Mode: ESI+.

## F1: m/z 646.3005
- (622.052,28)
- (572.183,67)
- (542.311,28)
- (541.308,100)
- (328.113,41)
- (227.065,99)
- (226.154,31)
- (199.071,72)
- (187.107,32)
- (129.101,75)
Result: Formula: undetermined. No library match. Retention time: 201 s.

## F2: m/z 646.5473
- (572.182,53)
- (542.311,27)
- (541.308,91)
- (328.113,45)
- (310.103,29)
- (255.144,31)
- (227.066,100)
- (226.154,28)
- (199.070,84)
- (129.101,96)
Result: Formula: undetermined. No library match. Retention time: 202 s.

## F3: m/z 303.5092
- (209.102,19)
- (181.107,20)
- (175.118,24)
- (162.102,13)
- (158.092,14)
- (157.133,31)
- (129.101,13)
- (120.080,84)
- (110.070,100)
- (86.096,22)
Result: Small ions: 86.096 C5H12N+. Commonly read as 86.096 (leucine or isoleucine immonium), though other structures fit. Formula: undetermined. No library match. Retention time: 202 s.

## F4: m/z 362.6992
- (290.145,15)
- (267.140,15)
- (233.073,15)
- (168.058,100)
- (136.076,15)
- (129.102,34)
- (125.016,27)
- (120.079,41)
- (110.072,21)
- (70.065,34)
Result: Small ions: 70.065 C4H8N+. Commonly read as 70.065 (proline immonium), though other structures fit. Formula: undetermined. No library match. Retention time: 202 s.

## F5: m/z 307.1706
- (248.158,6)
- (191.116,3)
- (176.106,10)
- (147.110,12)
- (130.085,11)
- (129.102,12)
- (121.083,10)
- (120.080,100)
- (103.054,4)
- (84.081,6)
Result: Small ions: 84.081 C5H10N+. Formula: undetermined. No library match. Retention time: 203 s.

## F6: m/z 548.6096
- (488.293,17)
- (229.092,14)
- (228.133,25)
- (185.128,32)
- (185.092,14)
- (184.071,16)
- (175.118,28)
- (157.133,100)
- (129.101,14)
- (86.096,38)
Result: Small ions: 86.096 C5H12N+. Formula: undetermined. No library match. Retention time: 203 s.

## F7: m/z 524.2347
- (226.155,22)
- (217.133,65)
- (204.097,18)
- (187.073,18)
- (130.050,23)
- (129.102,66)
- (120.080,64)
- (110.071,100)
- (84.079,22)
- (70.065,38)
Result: Small ions: 70.065 C4H8N+. Commonly read as 70.065 (proline immonium), though other structures fit. Formula: undetermined. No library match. Retention time: 204 s.

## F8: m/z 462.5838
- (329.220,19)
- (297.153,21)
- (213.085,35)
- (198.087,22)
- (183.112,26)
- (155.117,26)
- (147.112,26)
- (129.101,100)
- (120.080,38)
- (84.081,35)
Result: Small ions: 84.081 C5H10N+. Commonly read as 84.081 (lysine or pipecolate immonium), though other structures fit. Formula: undetermined. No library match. Retention time: 204 s.

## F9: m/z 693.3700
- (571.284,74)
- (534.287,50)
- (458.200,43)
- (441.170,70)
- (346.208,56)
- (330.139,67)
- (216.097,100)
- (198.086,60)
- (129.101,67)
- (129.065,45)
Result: Small ions: 129.065 C5H9N2O2+. Formula: undetermined. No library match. Retention time: 205 s.

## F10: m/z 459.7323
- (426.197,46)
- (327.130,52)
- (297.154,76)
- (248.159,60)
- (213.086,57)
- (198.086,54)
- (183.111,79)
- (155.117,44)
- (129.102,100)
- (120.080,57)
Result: Formula: undetermined. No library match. Retention time: 205 s.

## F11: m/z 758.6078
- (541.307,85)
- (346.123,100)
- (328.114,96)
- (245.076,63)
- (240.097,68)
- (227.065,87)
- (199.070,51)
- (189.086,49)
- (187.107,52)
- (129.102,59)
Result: Formula: undetermined. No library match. Retention time: 205 s.

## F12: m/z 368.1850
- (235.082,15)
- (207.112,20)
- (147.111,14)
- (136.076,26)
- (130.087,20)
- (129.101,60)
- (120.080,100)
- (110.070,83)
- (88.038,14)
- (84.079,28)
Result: Best ion formula, uncertain: C22H26NO4+. Retention time: 206 s.

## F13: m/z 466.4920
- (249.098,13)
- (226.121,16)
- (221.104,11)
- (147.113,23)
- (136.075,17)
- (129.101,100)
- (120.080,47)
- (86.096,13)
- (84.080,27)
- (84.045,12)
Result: Small ions: 86.096 C5H12N+, 84.080 C5H10N+. Commonly read as 84.080 (lysine or pipecolate immonium), though other structures fit. Formula: undetermined. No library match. Retention time: 206 s.

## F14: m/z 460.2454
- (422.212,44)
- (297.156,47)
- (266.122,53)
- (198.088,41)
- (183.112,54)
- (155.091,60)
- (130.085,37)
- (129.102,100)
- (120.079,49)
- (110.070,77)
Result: Small ions: 110.070 C5H8N3+. Commonly read as 110.070 (histidine immonium), though other structures fit. Formula: undetermined. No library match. Retention time: 207 s.

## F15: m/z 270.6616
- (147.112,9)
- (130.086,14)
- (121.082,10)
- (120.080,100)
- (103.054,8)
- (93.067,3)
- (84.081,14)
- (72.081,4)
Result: Formula: undetermined. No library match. Retention time: 207 s.

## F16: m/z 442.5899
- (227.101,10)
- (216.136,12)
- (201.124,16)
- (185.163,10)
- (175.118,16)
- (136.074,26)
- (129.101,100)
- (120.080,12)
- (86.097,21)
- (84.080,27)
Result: Small ions: 86.097 C5H12N+, 84.080 C5H10N+. Commonly read as 86.097 (leucine or isoleucine immonium), 84.080 (lysine or pipecolate immonium), though other structures fit. Formula: undetermined. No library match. Retention time: 207 s.

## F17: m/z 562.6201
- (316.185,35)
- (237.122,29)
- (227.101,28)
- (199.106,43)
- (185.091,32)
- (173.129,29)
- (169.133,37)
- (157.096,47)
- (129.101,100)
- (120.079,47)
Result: Formula: undetermined. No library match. Retention time: 207 s.

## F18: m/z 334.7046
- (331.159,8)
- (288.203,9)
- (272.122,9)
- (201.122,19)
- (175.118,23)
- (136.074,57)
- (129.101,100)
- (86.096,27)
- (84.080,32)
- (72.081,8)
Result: Small ions: 86.096 C5H12N+, 84.080 C5H10N+, 72.081 C4H10N+. Commonly read as 86.096 (leucine or isoleucine immonium), 84.080 (lysine or pipecolate immonium), though other structures fit. Formula: undetermined. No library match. Retention time: 208 s.

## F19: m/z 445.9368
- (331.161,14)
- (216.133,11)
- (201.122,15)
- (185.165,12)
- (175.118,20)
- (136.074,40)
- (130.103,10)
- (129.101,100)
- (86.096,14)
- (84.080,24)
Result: Small ions: 86.096 C5H12N+, 84.080 C5H10N+. Commonly read as 84.080 (lysine or pipecolate immonium), though other structures fit. Formula: undetermined. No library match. Retention time: 208 s.

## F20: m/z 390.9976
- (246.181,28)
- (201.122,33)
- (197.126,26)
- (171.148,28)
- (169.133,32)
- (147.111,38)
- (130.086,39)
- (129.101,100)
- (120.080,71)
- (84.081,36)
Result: Small ions: 169.133 C9H17N2O+, 147.111 C6H15N2O2+, 130.086 C6H12NO2+. Formula: undetermined. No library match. Retention time: 209 s.

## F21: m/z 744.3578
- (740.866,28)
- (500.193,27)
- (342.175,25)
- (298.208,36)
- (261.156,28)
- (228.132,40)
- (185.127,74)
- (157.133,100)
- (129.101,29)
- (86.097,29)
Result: Small ions: 157.133 C8H17N2O+, 86.097 C5H12N+. Commonly read as 86.097 (leucine or isoleucine immonium), though other structures fit. Formula: undetermined. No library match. Retention time: 210 s.

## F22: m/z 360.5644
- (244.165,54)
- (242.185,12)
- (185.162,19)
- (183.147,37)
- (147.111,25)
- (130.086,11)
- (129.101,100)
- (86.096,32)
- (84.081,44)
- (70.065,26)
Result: Small ions: 147.111 C6H15N2O2+, 130.086 C6H12NO2+, 86.096 C5H12N+, 84.081 C5H10N+, 70.065 C4H8N+. Commonly read as 86.096 (leucine or isoleucine immonium), 84.081 (lysine or pipecolate immonium), 70.065 (proline immonium), though other structures fit. Formula: undetermined. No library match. Retention time: 210 s.

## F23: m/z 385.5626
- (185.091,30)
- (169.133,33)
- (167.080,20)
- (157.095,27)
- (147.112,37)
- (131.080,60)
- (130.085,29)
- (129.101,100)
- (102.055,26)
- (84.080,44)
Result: Small ions: 147.112 C6H15N2O2+, 131.080 C5H11N2O2+, 102.055 C4H8NO2+, 84.080 C5H10N+. Commonly read as 84.080 (lysine or pipecolate immonium), though other structures fit. Formula: undetermined. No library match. Retention time: 211 s.

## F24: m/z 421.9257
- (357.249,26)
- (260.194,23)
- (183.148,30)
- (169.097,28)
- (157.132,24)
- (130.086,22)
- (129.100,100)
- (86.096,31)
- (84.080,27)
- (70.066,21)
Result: Small ions: 130.086 C6H12NO2+, 86.096 C5H12N+, 84.080 C5H10N+, 70.066 C4H8N+. Commonly read as 86.096 (leucine or isoleucine immonium), 84.080 (lysine or pipecolate immonium), 70.066 (proline immonium), though other structures fit. Formula: undetermined. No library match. Retention time: 212 s.

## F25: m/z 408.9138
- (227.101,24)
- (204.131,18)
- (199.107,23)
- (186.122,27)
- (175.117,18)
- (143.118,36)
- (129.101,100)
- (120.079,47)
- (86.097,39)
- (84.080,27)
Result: Small ions: 143.118 C7H15N2O+, 86.097 C5H12N+, 84.080 C5H10N+. Commonly read as 86.097 (leucine or isoleucine immonium), 84.080 (lysine or pipecolate immonium), though other structures fit. Formula: undetermined. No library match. Retention time: 212 s.

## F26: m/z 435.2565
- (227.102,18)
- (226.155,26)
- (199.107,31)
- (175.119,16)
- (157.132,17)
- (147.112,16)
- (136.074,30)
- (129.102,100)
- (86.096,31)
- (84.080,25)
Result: Small ions: 86.096 C5H12N+, 84.080 C5H10N+. Commonly read as 86.096 (leucine or isoleucine immonium), 84.080 (lysine or pipecolate immonium), though other structures fit. Formula: undetermined. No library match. Retention time: 212 s.

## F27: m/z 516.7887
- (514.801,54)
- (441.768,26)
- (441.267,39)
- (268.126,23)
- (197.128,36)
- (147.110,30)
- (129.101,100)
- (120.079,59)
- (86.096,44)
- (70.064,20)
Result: Small ions: 86.096 C5H12N+, 70.064 C4H8N+. Commonly read as 86.096 (leucine or isoleucine immonium), 70.064 (proline immonium), though other structures fit. Formula: undetermined. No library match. Retention time: 212 s.

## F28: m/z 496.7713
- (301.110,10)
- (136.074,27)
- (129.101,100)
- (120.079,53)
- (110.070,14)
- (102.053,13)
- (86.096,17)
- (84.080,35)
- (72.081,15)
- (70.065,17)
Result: Small ions: 86.096 C5H12N+, 84.080 C5H10N+, 72.081 C4H10N+, 70.065 C4H8N+. Commonly read as 86.096 (leucine or isoleucine immonium), 84.080 (lysine or pipecolate immonium), 70.065 (proline immonium), though other structures fit. Formula: undetermined. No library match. Retention time: 214 s.

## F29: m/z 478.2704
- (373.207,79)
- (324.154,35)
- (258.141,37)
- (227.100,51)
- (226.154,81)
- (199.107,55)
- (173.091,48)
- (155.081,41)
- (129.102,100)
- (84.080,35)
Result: Small ions: 173.091 C7H13N2O3+, 84.080 C5H10N+. Commonly read as 84.080 (lysine or pipecolate immonium), though other structures fit. Formula: undetermined. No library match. Retention time: 214 s.

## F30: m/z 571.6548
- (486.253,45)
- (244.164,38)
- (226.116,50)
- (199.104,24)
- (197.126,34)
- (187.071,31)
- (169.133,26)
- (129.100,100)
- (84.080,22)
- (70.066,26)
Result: Small ions: 169.133 C9H17N2O+, 84.080 C5H10N+, 70.066 C4H8N+. Commonly read as 84.080 (lysine or pipecolate immonium), 70.066 (proline immonium), though other structures fit. Formula: undetermined. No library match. Retention time: 214 s.

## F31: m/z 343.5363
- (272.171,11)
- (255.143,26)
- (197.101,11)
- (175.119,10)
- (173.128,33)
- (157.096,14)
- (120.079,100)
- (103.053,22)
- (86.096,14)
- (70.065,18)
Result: Small ions: 103.053 C8H7+, 86.096 C5H12N+, 70.065 C4H8N+. Commonly read as 70.065 (proline immonium), though other structures fit. Formula: undetermined. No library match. Retention time: 215 s.

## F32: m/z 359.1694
- (342.142,27) [C18H20N3O4+ loss of NH3]
- (296.137,55) [C17H18N3O2+ loss of CH5NO2]
- (205.083,18) [C10H11N3O2+•]
- (195.073,14)
- (194.090,15)
- (177.064,100) [C9H9N2O2+]
- (167.080,24) [C8H11N2O2+]
- (166.096,12) [C8H12N3O+]
- (149.070,54) [C8H9N2O+]
- (122.059,12) [C7H8NO+]
Result: Best ion formula, uncertain: C18H23N4O4+. Estimated probability 0.63. Retention time: 215 s.

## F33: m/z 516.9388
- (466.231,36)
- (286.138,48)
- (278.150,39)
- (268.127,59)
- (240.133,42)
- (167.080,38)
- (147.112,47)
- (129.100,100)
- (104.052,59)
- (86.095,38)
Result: Small ions: 147.112 C6H15N2O2+, 86.095 C5H12N+. Commonly read as 86.095 (leucine or isoleucine immonium), though other structures fit. Formula: undetermined. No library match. Retention time: 217 s.

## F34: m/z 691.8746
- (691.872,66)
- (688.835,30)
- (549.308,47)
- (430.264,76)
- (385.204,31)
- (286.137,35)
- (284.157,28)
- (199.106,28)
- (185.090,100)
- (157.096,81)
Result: Formula: undetermined. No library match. Retention time: 217 s.

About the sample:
Source given for the study: food metagenome
MS platform: maXis
Food type: Catfish_cooked_NS_as_to_cooking_method
Setting: food
Method: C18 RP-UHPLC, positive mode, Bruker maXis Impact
Extract: ethanol
Material: african catfish
Title: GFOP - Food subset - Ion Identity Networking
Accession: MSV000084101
